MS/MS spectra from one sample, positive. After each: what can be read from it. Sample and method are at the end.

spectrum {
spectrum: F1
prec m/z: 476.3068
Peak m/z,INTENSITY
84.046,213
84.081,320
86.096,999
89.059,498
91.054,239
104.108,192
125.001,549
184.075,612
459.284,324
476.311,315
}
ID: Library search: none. No confident formula. By mass alone: 104.108 C5H14NO+, 89.059 C4H9O2+, 86.096 C5H12N+, 84.081 C5H10N+, 84.046 C4H6NO+. It comes off at 2.5 min.

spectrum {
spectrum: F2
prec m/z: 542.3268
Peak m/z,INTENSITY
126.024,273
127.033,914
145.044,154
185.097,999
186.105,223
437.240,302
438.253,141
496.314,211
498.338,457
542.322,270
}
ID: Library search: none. No confident formula. Neutral losses: CO2 to 498.338. It comes off at 2.6 min.

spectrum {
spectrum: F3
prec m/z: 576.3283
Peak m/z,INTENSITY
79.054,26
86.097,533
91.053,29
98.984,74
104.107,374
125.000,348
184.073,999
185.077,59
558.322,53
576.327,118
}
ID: Ion C28H51NO9P+, likely [M+H]+ of C28H50NO9P; structure open. Class: Glycerophospholipids. It comes off at 3.1 min.
Assigned peaks: 86.097: C5H12N+ | 98.984: H4O4P+ | 104.107: C5H14NO+ | 125.000: C2H6O4P+ | 184.073: C5H15NO4P+ | 558.322: C28H49NO8P+ | 576.327: C28H51NO9P+ precursor

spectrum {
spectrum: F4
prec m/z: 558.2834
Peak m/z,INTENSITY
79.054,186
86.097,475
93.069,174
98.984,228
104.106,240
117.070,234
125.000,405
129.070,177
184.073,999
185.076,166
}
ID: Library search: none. No confident formula. By mass alone: 117.070 C9H9+, 104.106 C5H14NO+, 86.097 C5H12N+, 79.054 C6H7+. It comes off at 2.9 min.

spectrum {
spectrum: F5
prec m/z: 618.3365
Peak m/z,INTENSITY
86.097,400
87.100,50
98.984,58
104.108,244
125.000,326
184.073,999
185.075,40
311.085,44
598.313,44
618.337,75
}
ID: Tentatively the lipid PC 22:4;O2 (C30H52NO10P, [M+H]+). It comes off at 2.7 min.
Assigned peaks: 86.097: C5H12N+ | 98.984: H4O4P+ | 104.108: C5H14NO+ | 125.000: C2H6O4P+ | 184.073: C5H15NO4P+ | 618.337: C30H53NO10P+ precursor

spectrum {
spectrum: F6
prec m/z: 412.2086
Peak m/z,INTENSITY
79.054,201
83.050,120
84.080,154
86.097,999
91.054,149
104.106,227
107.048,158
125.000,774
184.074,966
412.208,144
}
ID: Tentatively the lipid LPC 9:1;O (C17H34NO8P, [M+H]+). It comes off at 2.5 min.
Assigned peaks: 79.054: C6H7+ | 83.050: C5H7O+ | 84.080: C5H10N+ | 86.097: C5H12N+ | 91.054: C7H7+ | 104.106: C5H14NO+ | 107.048: C7H7O+ | 125.000: C2H6O4P+ | 184.074: C5H15NO4P+ | 412.208: C17H35NO8P+ precursor

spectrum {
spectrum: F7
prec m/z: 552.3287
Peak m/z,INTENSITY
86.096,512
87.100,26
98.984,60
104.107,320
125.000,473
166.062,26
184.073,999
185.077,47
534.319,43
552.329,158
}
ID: Tentatively the lipid PC 18:1;O (C26H50NO9P, [M+H]+). It comes off at 2.8 min.
Assigned peaks: 86.096: C5H12N+ | 98.984: H4O4P+ | 104.107: C5H14NO+ | 125.000: C2H6O4P+ | 184.073: C5H15NO4P+ | 534.319: C26H49NO8P+ | 552.329: C26H51NO9P+ precursor

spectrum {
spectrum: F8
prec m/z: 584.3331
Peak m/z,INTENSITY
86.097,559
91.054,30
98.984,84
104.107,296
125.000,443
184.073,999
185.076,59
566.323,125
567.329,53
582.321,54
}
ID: Tentatively the lipid LPC 22:6;O (C30H50NO8P, [M+H]+). It comes off at 3.1 min.
Assigned peaks: 86.097: C5H12N+ | 98.984: H4O4P+ | 104.107: C5H14NO+ | 125.000: C2H6O4P+ | 184.073: C5H15NO4P+ | 566.323: C30H49NO7P+

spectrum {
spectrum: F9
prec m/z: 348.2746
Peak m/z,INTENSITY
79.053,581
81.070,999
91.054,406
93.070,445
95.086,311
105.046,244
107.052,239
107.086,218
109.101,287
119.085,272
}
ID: Ion C18H38NO5+, likely [M+NH4]+ of C18H34O5; structure open. It comes off at 2.9 min.
Assigned peaks: 79.053: C6H7+ | 81.070: C6H9+ | 91.054: C7H7+ | 93.070: C7H9+ | 95.086: C7H11+ | 107.086: C8H11+ | 109.101: C8H13+ | 119.085: C9H11+

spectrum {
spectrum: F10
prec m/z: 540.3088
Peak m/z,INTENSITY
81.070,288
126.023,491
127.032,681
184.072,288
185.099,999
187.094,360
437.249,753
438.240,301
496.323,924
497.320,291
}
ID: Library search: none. No confident formula. Neutral losses: CO2 to 496.323. It comes off at 2.7 min.

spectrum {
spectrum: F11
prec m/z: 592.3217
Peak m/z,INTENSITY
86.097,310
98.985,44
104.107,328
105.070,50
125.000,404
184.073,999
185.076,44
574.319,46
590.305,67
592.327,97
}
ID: Tentatively 2-(prostaglandin H2)-glycero-3-phosphocholine, CCCCCC(O)C=CC1C2CC(OO2)C1CC=CCCCC(=O)OC(CO)COP(=O)([O-])OCC[N+](C)(C)C or a related isomer (C28H50NO10P, [M+H]+). It comes off at 2.7 min.
Assigned peaks: 86.097: C5H12N+ | 98.985: H4O4P+ | 104.107: C5H14NO+ | 105.070: C8H9+ | 125.000: C2H6O4P+ | 184.073: C5H15NO4P+ | 574.319: C28H49NO9P+ | 592.327: C28H51NO10P+ precursor
Candidates for C28H50NO10P [M+H]+, with the chance of each: 16% 2-(prostaglandin H2)-glycero-3-phosphocholine, CCCCCC(O)C=CC1C2CC(OO2)C1CC=CCCCC(=O)OC(CO)COP(=O)([O-])OCC[N+](C)(C)C | 12% 2-(prostaglandin E2)-glycero-3-phosphocholine, CCCCCC(O)C=CC1C(O)CC(=O)C1CC=CCCCC(=O)OC(CO)COP(=O)([O-])OCC[N+](C)(C)C | 72% other

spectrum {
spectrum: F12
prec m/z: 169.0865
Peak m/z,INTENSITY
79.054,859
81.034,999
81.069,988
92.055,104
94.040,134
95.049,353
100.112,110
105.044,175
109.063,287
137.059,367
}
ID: Ion C9H13O3+, likely [M+H]+ of C9H12O3; structure open. It comes off at 2.5 min.
Assigned peaks: 79.054: C6H7+ | 81.034: C5H5O+ | 81.069: C6H9+ | 95.049: C6H7O+ | 137.059: C8H9O2+

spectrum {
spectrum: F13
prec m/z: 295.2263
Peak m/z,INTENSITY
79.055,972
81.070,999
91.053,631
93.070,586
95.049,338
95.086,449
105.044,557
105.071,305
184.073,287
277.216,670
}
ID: Composition C18H31O3+; not identified further. A better scan would help confirm this. It comes off at 2.8 min.
Assigned peaks: 79.055: C6H7+ | 81.070: C6H9+ | 91.053: C7H7+ | 93.070: C7H9+ | 95.049: C6H7O+ | 95.086: C7H11+ | 105.071: C8H9+ | 277.216: C18H29O2+

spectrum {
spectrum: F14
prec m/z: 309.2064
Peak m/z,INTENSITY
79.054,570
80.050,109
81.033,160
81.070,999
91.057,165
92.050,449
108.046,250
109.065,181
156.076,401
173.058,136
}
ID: Tentative composition C18H29O4+. A better scan would help confirm this. It comes off at 2.9 min.
Assigned peaks: 79.054: C6H7+ | 81.033: C5H5O+ | 81.070: C6H9+ | 109.065: C7H9O+

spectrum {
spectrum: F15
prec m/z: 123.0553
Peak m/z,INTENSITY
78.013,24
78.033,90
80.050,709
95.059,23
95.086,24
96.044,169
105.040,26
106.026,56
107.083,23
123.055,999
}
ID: Likely Nicotinamide, NC(=O)c1cccnc1 (C6H6N2O, [M+H]+). It comes off at 3.0 min.
Assigned peaks: 78.033: C5H4N+ | 80.050: C5H6N+ | 96.044: C5H6NO+ | 123.055: C6H7N2O+ precursor
Candidates for C6H6N2O [M+H]+, with the chance of each: 89% Nicotinamide, NC(=O)c1cccnc1 | 11% other

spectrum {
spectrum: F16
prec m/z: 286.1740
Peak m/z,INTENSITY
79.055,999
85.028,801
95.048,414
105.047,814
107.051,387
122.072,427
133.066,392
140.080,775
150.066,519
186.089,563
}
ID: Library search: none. No confident formula. By mass alone: 79.055 C6H7+. It comes off at 2.5 min.

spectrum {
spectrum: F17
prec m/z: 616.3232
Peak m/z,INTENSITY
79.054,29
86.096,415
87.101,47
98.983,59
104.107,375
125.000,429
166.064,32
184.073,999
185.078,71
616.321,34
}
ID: Tentatively the lipid LPC 22:6;O3 (C30H50NO10P, [M+H]+). It comes off at 2.8 min.
Assigned peaks: 86.096: C5H12N+ | 98.983: H4O4P+ | 104.107: C5H14NO+ | 125.000: C2H6O4P+ | 184.073: C5H15NO4P+ | 616.321: C30H51NO10P+ precursor

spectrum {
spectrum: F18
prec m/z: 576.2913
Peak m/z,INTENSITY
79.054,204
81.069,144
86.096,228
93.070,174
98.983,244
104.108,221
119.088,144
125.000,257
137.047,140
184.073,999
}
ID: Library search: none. No confident formula. By mass alone: 104.108 C5H14NO+, 86.096 C5H12N+. It comes off at 2.8 min.

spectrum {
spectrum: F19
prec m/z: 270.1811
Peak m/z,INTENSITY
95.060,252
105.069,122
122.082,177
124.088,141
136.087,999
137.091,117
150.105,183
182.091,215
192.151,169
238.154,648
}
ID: Ion C13H24N3O3+, likely [M+H]+ of C13H23N3O3; structure open. It comes off at 2.5 min.
Assigned peaks: 95.060: C5H7N2+ | 105.069: C8H9+ | 122.082: C4H12NO3+ | 124.088: C6H10N3+ | 136.087: C7H10N3+ | 238.154: C12H20N3O2+

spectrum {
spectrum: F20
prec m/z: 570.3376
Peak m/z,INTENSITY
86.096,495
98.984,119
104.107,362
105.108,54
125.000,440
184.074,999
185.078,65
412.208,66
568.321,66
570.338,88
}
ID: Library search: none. Formula candidates: C31H49NNaO7+ (score 0.14, explains 93%). By mass alone: 104.107 C5H14NO+, 86.096 C5H12N+. It comes off at 2.7 min.

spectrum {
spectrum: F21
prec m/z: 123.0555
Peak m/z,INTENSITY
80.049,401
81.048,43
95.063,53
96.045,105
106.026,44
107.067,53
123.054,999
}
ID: Tentatively Nicotinamide, NC(=O)c1cccnc1 or a related isomer (C6H6N2O, [M+H]+). It comes off at 2.6 min.
Assigned peaks: 80.049: C5H6N+ | 96.045: C5H6NO+ | 123.054: C6H7N2O+ precursor
Candidates for C6H6N2O [M+H]+, with the chance of each: 43% Nicotinamide, NC(=O)c1cccnc1 | 4% Isonicotinamide, NC(=O)c1ccncc1 | 53% other

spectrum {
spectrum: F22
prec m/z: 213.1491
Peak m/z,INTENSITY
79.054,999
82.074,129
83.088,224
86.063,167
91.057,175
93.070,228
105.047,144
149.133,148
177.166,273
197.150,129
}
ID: Ion C12H21O3+, likely [M+H]+ of C12H20O3; structure open. Some main peaks are unassigned, so the spectrum may be mixed. It comes off at 2.9 min.

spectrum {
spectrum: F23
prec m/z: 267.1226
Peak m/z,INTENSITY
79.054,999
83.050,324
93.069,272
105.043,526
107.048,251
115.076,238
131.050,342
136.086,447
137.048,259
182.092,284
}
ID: Tentative composition C14H19O5+. It comes off at 2.6 min.

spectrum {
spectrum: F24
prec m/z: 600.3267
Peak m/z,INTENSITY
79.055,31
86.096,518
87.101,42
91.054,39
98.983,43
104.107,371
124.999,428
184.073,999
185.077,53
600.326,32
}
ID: Ion C30H51NO9P+, likely [M+H]+ of C30H50NO9P; structure open. It comes off at 3.0 min.
Assigned peaks: 86.096: C5H12N+ | 98.983: H4O4P+ | 104.107: C5H14NO+ | 124.999: C2H6O4P+ | 184.073: C5H15NO4P+ | 600.326: C30H51NO9P+ precursor

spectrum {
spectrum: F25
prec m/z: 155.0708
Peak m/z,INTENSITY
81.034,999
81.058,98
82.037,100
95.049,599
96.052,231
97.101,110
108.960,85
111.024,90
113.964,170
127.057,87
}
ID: Ion C8H11O3+, likely [M+H]+ of C8H10O3; structure open. It comes off at 2.5 min.
Assigned peaks: 81.034: C5H5O+ | 95.049: C6H7O+
Candidates for C8H10O3 [M+H]+, with the chance of each: 5% methyl 3-(furan-3-yl)propanoate, COC(=O)CCc1ccoc1 | 5% Furfuryl propionate, CCC(=O)OCc1ccco1 | 4% 2-(oxetan-2-yloxymethyl)furan, c1coc(COC2CCO2)c1 | 86% other

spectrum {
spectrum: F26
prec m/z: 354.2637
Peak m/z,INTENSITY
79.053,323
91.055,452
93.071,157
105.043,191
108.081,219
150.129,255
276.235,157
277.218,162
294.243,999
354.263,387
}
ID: Tentative composition C20H36NO4+. It comes off at 2.9 min.
Assigned peaks: 79.053: C6H7+ | 91.055: C7H7+ | 93.071: C7H9+ | 108.081: C7H10N+ | 150.129: C10H16N+ | 276.235: C18H30NO+ | 277.218: C18H29O2+ | 294.243: C18H32NO2+ | 354.263: C20H36NO4+ precursor

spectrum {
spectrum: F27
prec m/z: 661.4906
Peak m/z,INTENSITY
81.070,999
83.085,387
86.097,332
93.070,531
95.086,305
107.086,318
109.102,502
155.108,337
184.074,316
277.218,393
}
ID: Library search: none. No confident formula. By mass alone: 155.108 C9H15O2+, 109.102 C8H13+, 107.086 C8H11+, 95.086 C7H11+, 93.070 C7H9+, 86.097 C5H12N+, 83.085 C6H11+, 81.070 C6H9+. It comes off at 2.9 min.

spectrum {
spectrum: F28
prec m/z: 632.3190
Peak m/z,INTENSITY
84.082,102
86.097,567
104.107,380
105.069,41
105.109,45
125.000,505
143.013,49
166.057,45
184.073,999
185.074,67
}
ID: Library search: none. No confident formula. By mass alone: 104.107 C5H14NO+, 86.097 C5H12N+, 84.082 C5H10N+. It comes off at 2.8 min.

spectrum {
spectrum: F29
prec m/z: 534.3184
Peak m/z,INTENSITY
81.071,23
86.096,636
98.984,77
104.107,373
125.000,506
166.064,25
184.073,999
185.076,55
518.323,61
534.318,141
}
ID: Probably PC 18:2, C26H48NO8P, as [M+H]+. It comes off at 3.1 min.
Assigned peaks: 86.096: C5H12N+ | 98.984: H4O4P+ | 104.107: C5H14NO+ | 125.000: C2H6O4P+ | 184.073: C5H15NO4P+ | 534.318: C26H49NO8P+ precursor

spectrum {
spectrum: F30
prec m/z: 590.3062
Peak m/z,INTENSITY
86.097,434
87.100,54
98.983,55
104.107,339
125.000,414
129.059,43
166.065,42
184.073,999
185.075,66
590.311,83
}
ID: Tentative composition C28H49NO10P+. It comes off at 2.8 min.
Assigned peaks: 86.097: C5H12N+ | 98.983: H4O4P+ | 104.107: C5H14NO+ | 125.000: C2H6O4P+ | 166.065: C12H8N+ | 184.073: C5H15NO4P+ | 590.311: C28H49NO10P+ precursor

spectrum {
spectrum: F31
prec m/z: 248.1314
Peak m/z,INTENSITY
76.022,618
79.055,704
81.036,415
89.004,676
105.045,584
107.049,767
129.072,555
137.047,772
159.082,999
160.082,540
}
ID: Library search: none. No confident formula. It comes off at 2.6 min.

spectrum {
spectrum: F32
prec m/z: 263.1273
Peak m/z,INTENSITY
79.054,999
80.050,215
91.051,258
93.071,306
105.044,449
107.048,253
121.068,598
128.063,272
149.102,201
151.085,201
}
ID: Tentative composition C15H19O4+. Some main peaks are unassigned, so the spectrum may be mixed. It comes off at 2.6 min.

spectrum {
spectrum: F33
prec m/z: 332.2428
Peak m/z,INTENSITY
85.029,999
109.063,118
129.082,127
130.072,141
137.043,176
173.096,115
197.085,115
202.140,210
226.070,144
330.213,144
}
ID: Tentative composition C17H34NO5+. A better scan would help confirm this. It comes off at 2.7 min.

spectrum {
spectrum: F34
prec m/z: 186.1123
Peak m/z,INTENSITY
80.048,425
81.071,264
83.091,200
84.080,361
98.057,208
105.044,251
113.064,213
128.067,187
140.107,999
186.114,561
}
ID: Ion C9H16NO3+, likely [M+H]+ of C9H15NO3; structure open. It comes off at 2.5 min.
Assigned peaks: 80.048: C5H6N+ | 81.071: C6H9+ | 84.080: C5H10N+ | 140.107: C8H14NO+ | 186.114: C9H16NO3+ precursor

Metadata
Sample origin: Mus musculus
Instrument: maXis
Material: heart tissue
Health: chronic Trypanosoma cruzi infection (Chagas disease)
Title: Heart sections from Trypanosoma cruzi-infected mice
